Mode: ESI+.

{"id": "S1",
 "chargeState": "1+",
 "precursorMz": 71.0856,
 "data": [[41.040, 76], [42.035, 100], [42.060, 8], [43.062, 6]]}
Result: The ion is C5H11+. Some main peaks are unassigned, so the spectrum may be mixed. Retention 81.2 min.

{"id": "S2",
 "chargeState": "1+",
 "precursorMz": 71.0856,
 "data": [[41.039, 74, "C3H5+ (loss of C2H6)"], [41.065, 8], [42.034, 100], [42.047, 22], [42.067, 3], [44.181, 7], [55.054, 10, "C4H7+ (loss of CH4)"]]}
Result: The ion is C5H11+. Estimated probability 0.99. Retention 83.7 min.

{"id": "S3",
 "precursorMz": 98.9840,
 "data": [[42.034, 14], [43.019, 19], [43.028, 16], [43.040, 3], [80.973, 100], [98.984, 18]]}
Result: Precursor loses H2O to 80.973. Formula: undetermined. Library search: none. Retention 90.6 min.

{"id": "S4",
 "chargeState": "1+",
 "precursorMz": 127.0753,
 "data": [[57.070, 39, "C4H9+ (loss of C3H2O2)"], [79.054, 40, "C6H7+ (loss of CH4O2)"], [79.081, 3], [81.069, 100, "C6H9+ (loss of CH2O2)"], [81.097, 6]]}
Result: C7H11O2+; most likely C7H10O2 as [M+H]+. No structure assigned. Estimated probability 0.89. Retention 93.9 min.
Ranked candidates for C7H10O2 [M+H]+: 9% 2-methylcyclopent-3-ene-1-carboxylic acid, CC1C=CCC1C(=O)O; 4% 2-methylcyclopent-2-ene-1-carboxylic acid, CC1=CCCC1C(=O)O; 3% (1-methylcyclopent-2-en-1-yl) formate, CC1(OC=O)C=CCC1; 84% something else

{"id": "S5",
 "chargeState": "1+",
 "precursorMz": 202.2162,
 "data": [[87.101, 4], [90.091, 15, "C4H12NO+"], [90.110, 2], [96.089, 17], [100.112, 15, "C6H14N+"], [142.158, 100, "C9H20N+ (loss of C3H8O)"], [170.085, 15], [184.209, 12], [185.210, 16]]}
Result: C12H28NO+; most likely C12H27NO as [M+H]+. No structure assigned. Estimated probability 0.72. Retention 96.3 min.

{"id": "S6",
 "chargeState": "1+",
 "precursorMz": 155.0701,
 "data": [[42.035, 21], [42.064, 2], [43.019, 14, "C2H3O+"], [43.054, 13, "C3H7+"], [67.931, 5], [81.070, 100, "C6H9+ (loss of C2H2O3)"], [81.114, 3], [83.085, 3], [138.070, 4]]}
Result: C8H11O3+; most likely C8H10O3 as [M+H]+. No structure assigned. Estimated probability 0.75. Retention 99.3 min.
Ranked candidates for C8H10O3 [M+H]+: 14% 4-hydroxy-3,5,6-trimethyl-2H-pyran-2-one, Cc1oc(=O)c(C)c(O)c1C; 86% something else

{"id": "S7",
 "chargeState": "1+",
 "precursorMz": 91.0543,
 "data": [[62.930, 38], [62.961, 26], [63.022, 40, "C5H3+ (loss of C2H4)"], [63.062, 2], [65.039, 42, "C5H5+ (loss of C2H2)"], [65.064, 2], [91.054, 100, "C7H7+ (precursor)"]]}
Result: Tentative composition C7H7+. Estimated probability 0.83. Retention 102.5 min.

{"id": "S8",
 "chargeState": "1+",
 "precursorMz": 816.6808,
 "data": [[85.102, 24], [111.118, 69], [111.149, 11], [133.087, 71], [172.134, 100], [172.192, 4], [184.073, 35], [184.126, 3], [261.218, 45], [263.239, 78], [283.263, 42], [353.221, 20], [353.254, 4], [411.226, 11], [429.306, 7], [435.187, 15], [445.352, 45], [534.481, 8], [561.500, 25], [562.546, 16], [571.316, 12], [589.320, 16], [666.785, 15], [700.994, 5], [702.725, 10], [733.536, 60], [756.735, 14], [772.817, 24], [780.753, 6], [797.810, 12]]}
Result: Fragments with one fitting formula: 111.118 C8H15+, 85.102 C6H13+. Formula: undetermined. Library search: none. Retention 103.2 min.

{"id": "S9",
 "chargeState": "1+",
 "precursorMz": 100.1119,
 "data": [[44.013, 19], [44.050, 33, "C2H6N+ (loss of C4H8)"], [44.058, 17], [55.055, 100, "C4H7+ (loss of C2H7N)"], [55.082, 5], [56.050, 27, "C3H6N+ (loss of C3H8)"], [56.076, 3], [57.070, 18, "C4H9+ (loss of C2H5N)"], [70.063, 20], [72.078, 26]]}
Result: C6H14N+; most likely C6H13N as [M+H]+. No structure assigned. Estimated probability 0.84. Retention 105.4 min.
Ranked candidates for C6H13N [M+H]+: 4% Cyclohexylamine, NC1CCCCC1; 4% 4-Methylpiperidine, CC1CCNCC1; 4% Hexamethyleneimine, C1CCCNCC1; 88% something else

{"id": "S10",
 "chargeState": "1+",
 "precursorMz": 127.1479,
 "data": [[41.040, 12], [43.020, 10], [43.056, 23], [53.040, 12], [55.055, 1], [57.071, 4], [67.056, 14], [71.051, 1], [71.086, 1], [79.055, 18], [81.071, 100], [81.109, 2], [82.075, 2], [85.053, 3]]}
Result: The ion is C9H19+. Some main peaks are unassigned, so the spectrum may be mixed. Retention 106.2 min.

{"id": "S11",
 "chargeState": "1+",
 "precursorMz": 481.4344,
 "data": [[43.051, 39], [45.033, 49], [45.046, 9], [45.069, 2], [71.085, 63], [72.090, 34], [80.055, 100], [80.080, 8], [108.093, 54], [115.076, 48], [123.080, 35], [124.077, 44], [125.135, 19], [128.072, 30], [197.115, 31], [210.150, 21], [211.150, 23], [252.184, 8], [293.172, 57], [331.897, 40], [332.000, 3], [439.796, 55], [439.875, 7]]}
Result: Fragments with one fitting formula: 71.085 C5H11+, 45.033 C2H5O+. Formula: undetermined. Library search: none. Retention 106.8 min.

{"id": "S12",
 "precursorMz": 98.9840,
 "data": [[41.038, 8], [43.018, 30, "C2H3O+ (loss of HKO)"], [44.051, 4], [55.054, 5], [62.963, 28, "C2K+ (loss of 2 H2O)"], [80.974, 100, "C2H2KO+ (loss of H2O)"], [81.019, 1], [81.072, 7], [81.096, 1], [81.930, 1], [82.066, 6]]}
Result: Tentative composition C2H4KO2+. Estimated probability 0.65. Retention 107.6 min.
Ranked candidates for C2H4O2 [M+K]+: 27% acetate, CC(=O)O; 73% something else

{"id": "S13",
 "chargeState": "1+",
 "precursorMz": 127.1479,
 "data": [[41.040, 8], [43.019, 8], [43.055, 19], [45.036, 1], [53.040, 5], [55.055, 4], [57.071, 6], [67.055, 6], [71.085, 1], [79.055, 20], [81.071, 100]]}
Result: The ion is C9H19+. Some main peaks are unassigned, so the spectrum may be mixed. Retention 108.0 min.

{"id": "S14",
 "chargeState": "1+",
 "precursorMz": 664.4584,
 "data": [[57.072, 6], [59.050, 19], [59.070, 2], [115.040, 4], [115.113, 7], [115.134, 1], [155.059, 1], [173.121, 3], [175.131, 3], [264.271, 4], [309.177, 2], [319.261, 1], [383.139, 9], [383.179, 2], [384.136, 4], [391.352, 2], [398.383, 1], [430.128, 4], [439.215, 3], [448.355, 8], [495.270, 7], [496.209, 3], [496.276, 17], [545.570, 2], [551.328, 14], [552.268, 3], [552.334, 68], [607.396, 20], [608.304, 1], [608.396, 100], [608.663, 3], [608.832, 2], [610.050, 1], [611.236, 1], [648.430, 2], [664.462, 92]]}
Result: Precursor loses C4H8 to 608.396. Fragments with one fitting formula: 59.050 C3H7O+. Formula candidates: C41H62NO6+ (76% of fragment height). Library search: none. Retention 108.4 min.

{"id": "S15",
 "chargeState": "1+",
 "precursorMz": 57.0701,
 "data": [[41.038, 100, "C3H5+ (loss of CH4)"], [41.051, 13], [41.069, 7]]}
Result: The ion is C4H9+. Estimated probability 0.92. Retention 108.5 min.

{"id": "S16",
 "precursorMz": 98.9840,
 "data": [[43.018, 23, "C2H3O+ (loss of HKO)"], [55.054, 11], [60.974, 12], [62.962, 10, "C2K+ (loss of 2 H2O)"], [72.937, 4], [79.047, 3], [80.974, 100, "C2H2KO+ (loss of H2O)"], [81.012, 1], [82.046, 1], [98.985, 17, "C2H4KO2+ (precursor)"]]}
Result: Tentative composition C2H4KO2+. Estimated probability 0.65. Retention 108.6 min.
Ranked candidates for C2H4O2 [M+K]+: 27% acetate, CC(=O)O; 73% something else

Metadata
Organism: Homo sapiens
Mass spectrometer: 6545 Q-TOF LC/MS
Gradient duration: 120 min
Dose: 10 uL injection
Data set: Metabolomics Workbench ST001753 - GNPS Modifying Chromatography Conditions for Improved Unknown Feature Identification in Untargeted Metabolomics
Tags: GNPS
